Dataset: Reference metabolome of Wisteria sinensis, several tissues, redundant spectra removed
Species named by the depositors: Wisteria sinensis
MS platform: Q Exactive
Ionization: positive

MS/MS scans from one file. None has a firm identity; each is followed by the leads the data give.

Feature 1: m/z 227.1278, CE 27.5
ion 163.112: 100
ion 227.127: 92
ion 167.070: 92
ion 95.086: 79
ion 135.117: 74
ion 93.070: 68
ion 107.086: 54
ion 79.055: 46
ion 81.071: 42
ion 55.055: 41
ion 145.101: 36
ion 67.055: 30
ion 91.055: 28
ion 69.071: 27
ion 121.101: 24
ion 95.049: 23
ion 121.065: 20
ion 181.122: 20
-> Ion C12H19O4+, likely [M+H]+ of C12H18O4; structure open.
Fragment ions: 55.055: C4H7+ | 67.055: C5H7+ | 69.071: C5H9+ | 79.055: C6H7+ | 81.071: C6H9+ | 91.055: C7H7+ | 93.070: C7H9+ | 95.049: C6H7O+ | 95.086: C7H11+ | 107.086: C8H11+ | 121.065: C8H9O+ | 121.101: C9H13+ | 135.117: C10H15+ | 145.101: C11H13+ | 163.112: C11H15O+ | 167.070: C9H11O3+ | 181.122: C11H17O2+ | 227.127: precursor

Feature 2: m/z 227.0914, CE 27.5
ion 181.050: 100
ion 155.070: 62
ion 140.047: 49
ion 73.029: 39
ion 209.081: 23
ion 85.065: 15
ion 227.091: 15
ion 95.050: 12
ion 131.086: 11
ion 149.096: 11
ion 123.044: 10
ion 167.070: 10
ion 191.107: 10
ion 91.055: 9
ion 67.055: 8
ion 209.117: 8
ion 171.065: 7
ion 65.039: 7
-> [M+H]+ of C11H14O5; best candidate, uncertain: COc1cc(C(=O)CCO)cc(OC)c1O. Class: Organooxygen compounds.
Ranked candidates for C11H14O5 [M+H]+: COc1cc(C(=O)CCO)cc(OC)c1O (66%) | other (34%)
Fragment ions: 65.039: C5H5+ | 67.055: C5H7+ | 73.029: C3H5O2+ | 85.065: C5H9O+ | 91.055: C7H7+ | 95.050: C6H7O+ | 123.044: C7H7O2+ | 131.086: C10H11+ | 140.047: C7H8O3+• | 149.096: C10H13O+ | 155.070: C8H11O3+ | 167.070: C9H11O3+ | 171.065: C8H11O4+ | 181.050: C9H9O4+ | 209.081: C11H13O4+ | 227.091: precursor

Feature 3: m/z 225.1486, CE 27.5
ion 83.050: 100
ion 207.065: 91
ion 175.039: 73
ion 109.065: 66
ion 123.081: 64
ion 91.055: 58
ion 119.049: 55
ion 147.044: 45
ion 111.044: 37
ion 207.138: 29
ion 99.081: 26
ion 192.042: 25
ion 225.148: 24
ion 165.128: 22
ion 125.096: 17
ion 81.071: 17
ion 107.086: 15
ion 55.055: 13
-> Ion C13H21O3+, likely [M+H]+ of C13H20O3; structure open.
Fragment ions: 55.055: C4H7+ | 81.071: C6H9+ | 83.050: C5H7O+ | 91.055: C7H7+ | 99.081: C6H11O+ | 107.086: C8H11+ | 109.065: C7H9O+ | 111.044: C6H7O2+ | 119.049: C8H7O+ | 123.081: C8H11O+ | 125.096: C8H13O+ | 165.128: C11H17O+ | 207.138: C13H19O2+ | 225.148: precursor

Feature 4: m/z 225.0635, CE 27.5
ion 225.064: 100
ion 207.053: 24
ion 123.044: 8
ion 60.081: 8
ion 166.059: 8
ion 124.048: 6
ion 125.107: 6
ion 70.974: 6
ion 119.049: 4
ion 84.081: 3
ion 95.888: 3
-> Neutral losses: H2O to 207.053. Small ions: 123.044 C7H7O2+, 84.081 C5H10N+.

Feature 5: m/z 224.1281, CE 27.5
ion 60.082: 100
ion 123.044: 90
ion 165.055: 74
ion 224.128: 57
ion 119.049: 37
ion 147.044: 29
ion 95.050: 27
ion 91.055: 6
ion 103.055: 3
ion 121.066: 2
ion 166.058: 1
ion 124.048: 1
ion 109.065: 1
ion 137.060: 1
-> [M]+ of C12H18NO3, probably tyrosine betaine, C[N+](C)(C)C(Cc1ccc(O)cc1)C(=O)O. Class: Carboxylic acids and derivatives.
Ranked candidates for C12H18NO3 [M]+: tyrosine betaine, C[N+](C)(C)C(Cc1ccc(O)cc1)C(=O)O (75%) | other (25%)
Fragment ions: 60.082: C3H10N+ protonated trimethylamine | 91.055: C7H7+ benzyl/tropylium | 95.050: C6H7O+ from *c1ccc(O)cc1 | 119.049: C8H7O+ | 123.044: C7H7O2+ | 147.044: C9H7O2+ | 165.055: C9H9O3+ from *C(Cc1ccc(O)cc1)C(=O)O | 224.128: precursor

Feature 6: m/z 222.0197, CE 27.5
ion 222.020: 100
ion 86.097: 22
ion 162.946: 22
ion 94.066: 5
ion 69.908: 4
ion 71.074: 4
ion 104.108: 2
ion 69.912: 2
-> [M+K]+ of C5H13NO4S, probably choline sulfate, C[N+](C)(C)CCOS(=O)(=O)[O-].
Ranked candidates for C5H13NO4S [M+K]+: choline sulfate, C[N+](C)(C)CCOS(=O)(=O)[O-] (73%) | other (27%)
Fragment ions: 86.097: C5H12N+ | 162.946: C2H4KO4S+ | 222.020: precursor

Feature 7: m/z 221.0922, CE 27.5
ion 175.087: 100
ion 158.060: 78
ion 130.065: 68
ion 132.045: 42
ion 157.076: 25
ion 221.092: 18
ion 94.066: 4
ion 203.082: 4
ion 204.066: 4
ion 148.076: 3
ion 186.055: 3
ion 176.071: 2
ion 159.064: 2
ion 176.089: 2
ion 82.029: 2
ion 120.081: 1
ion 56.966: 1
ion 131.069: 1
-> [M+H]+ of C11H12N2O3; best candidate, uncertain: Oxindolylalanine, NC(CC1C(=O)Nc2ccccc21)C(=O)O. Class: Indoles and derivatives.
Ranked candidates for C11H12N2O3 [M+H]+: Oxindolylalanine, NC(CC1C(=O)Nc2ccccc21)C(=O)O (64%) | O=C(O)C1CC2c3ccccc3NOC2N1 (4%) | 2-(3-amino-2-oxo-3,4-dihydro-1H-quinolin-4-yl)acetic acid, NC1C(=O)Nc2ccccc2C1CC(=O)O (4%) | O=C(O)C1CC2(O)c3ccccc3NC2N1 (3%) | other (25%)
Fragment ions: 130.065: C9H8N+ | 132.045: C8H6NO+ | 157.076: C10H9N2+ | 158.060: C10H8NO+ | 175.087: C10H11N2O+ | 221.092: precursor

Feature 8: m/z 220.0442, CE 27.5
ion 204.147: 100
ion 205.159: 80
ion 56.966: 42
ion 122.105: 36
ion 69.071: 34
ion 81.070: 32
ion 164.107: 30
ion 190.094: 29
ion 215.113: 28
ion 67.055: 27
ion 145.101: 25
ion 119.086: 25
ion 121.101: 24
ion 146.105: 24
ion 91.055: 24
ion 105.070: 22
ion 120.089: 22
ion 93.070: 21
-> Small ions: 105.070 C8H9+, 93.070 C7H9+, 91.055 C7H7+. Possible markers: 91.055 (benzyl or tropylium).

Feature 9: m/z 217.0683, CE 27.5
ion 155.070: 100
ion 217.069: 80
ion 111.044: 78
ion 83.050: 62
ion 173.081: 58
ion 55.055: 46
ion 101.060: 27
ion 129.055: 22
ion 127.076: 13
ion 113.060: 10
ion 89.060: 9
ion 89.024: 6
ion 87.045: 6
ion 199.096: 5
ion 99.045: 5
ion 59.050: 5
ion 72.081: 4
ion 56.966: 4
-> Best ion formula, uncertain: C7H14NaO6+. The call may need more than this one scan.
Fragment ions: 55.055: C4H7+ | 59.050: C3H7O+ | 83.050: C5H7O+ | 87.045: C4H7O2+ | 89.024: C3H5O3+ | 89.060: C4H9O2+ | 99.045: C5H7O2+ | 101.060: C5H9O2+ | 111.044: C6H7O2+ | 113.060: C6H9O2+ | 129.055: C6H9O3+ | 217.069: precursor

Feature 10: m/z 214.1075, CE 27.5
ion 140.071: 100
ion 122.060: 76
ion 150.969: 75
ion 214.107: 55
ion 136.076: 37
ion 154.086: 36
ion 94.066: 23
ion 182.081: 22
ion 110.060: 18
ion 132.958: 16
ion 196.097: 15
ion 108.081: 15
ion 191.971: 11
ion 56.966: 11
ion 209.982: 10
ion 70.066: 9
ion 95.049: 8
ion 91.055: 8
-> Ion C10H16NO4+, likely [M+H]+ of C10H15NO4; structure open.
Fragment ions: 70.066: C4H8N+ | 91.055: C7H7+ | 94.066: C6H8N+ | 95.049: C6H7O+ | 108.081: C7H10N+ | 110.060: C6H8NO+ | 122.060: C7H8NO+ | 136.076: C8H10NO+ | 140.071: C7H10NO2+ | 154.086: C8H12NO2+ | 182.081: C9H12NO3+ | 196.097: C10H14NO3+ | 214.107: precursor

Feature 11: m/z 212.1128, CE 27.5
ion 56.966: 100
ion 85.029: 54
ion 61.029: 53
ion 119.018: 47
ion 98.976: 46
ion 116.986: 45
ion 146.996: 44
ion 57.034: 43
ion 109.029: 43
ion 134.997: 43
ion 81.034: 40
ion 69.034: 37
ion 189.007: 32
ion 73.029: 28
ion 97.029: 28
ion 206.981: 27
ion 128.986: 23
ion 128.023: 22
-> Best ion formula, uncertain: C7H18NO6+. Some main peaks are unassigned, so the spectrum may be mixed.

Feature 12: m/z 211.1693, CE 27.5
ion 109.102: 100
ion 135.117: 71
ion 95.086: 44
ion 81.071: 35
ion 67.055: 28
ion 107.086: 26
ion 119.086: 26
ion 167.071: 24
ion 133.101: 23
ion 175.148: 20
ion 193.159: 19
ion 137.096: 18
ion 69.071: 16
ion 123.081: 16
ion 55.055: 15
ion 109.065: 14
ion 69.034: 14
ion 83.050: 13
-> Ion C13H23O2+, likely [M+H]+ of C13H22O2; structure open.
Fragment ions: 55.055: C4H7+ | 67.055: C5H7+ | 69.034: C4H5O+ | 69.071: C5H9+ | 81.071: C6H9+ | 83.050: C5H7O+ | 95.086: C7H11+ | 107.086: C8H11+ | 109.065: C7H9O+ | 109.102: C8H13+ | 123.081: C8H11O+ | 133.101: C10H13+ | 135.117: C10H15+ | 137.096: C9H13O+ | 175.148: C13H19+ | 193.159: C13H21O+

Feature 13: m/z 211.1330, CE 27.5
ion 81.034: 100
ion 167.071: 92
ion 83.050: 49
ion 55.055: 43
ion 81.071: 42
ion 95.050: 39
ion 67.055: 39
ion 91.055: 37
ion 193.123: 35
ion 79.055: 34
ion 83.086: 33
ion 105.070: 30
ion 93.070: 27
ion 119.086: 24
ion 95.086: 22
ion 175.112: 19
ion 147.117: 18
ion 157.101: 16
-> Ion C12H19O3+, likely [M+H]+ of C12H18O3; structure open.
Fragment ions: 55.055: C4H7+ | 67.055: C5H7+ | 79.055: C6H7+ | 81.034: C5H5O+ | 81.071: C6H9+ | 83.050: C5H7O+ | 83.086: C6H11+ | 91.055: C7H7+ | 93.070: C7H9+ | 95.050: C6H7O+ | 95.086: C7H11+ | 105.070: C8H9+ | 119.086: C9H11+ | 147.117: C11H15+ | 157.101: C12H13+ | 167.071: C9H11O3+ | 175.112: C12H15O+ | 193.123: C12H17O2+

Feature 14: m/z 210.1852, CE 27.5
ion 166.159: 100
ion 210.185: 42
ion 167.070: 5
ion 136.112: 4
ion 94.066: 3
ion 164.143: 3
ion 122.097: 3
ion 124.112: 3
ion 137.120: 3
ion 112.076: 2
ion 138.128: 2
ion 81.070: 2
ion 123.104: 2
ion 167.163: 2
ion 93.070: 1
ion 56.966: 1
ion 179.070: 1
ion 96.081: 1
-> Ion C13H24NO+, likely [M+H]+ of C13H23NO; structure open.
Fragment ions: 166.159: C11H20N+ | 210.185: precursor

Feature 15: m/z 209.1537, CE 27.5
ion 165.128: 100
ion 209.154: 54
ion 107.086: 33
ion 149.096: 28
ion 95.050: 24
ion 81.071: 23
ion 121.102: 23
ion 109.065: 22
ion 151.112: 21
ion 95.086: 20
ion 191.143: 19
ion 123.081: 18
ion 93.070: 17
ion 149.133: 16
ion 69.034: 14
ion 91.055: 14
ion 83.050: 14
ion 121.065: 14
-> Best ion formula, uncertain: C13H21O2+. The call may need more than this one scan.
Fragment ions: 69.034: C4H5O+ | 81.071: C6H9+ | 83.050: C5H7O+ | 91.055: C7H7+ | 93.070: C7H9+ | 95.050: C6H7O+ | 95.086: C7H11+ | 107.086: C8H11+ | 109.065: C7H9O+ | 121.065: C8H9O+ | 121.102: C9H13+ | 123.081: C8H11O+ | 149.096: C10H13O+ | 149.133: C11H17+ | 151.112: C10H15O+ | 165.128: C11H17O+ | 191.143: C13H19O+ | 209.154: precursor
